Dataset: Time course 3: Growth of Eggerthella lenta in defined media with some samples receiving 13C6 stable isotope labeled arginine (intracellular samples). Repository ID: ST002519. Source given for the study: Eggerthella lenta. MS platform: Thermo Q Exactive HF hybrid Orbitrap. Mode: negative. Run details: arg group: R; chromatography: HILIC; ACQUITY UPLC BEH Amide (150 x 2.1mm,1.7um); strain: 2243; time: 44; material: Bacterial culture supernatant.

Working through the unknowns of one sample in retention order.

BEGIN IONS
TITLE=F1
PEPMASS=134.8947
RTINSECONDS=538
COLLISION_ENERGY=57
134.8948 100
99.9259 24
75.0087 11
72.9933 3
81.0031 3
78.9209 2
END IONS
No formula scored well. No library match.

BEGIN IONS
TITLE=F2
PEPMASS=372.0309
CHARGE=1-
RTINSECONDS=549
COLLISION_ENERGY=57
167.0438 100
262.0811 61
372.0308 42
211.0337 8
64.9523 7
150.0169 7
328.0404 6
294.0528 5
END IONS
Tentatively NC(CCC(=O)NC1CSSCC(C(=O)O)NC1=O)C(=O)O or a related isomer (C11H17N3O6S2, [M+Na-2H]-). This ion alone may not settle the call.
Peak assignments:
372.0308 = C11H15N3NaO6S2- precursor
328.0404 = C10H15N3NaO4S2- loss of CO2
294.0528 = C10H13N3NaO4S- loss of CH2O2S
262.0811 = C10H13N3NaO4-
211.0337 = C6H8N2NaO5-
167.0438 = C5H8N2NaO3-
64.9523 = HS2-

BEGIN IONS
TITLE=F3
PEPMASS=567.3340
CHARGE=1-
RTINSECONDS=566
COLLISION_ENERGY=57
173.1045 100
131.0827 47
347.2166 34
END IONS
No formula scored well. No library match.
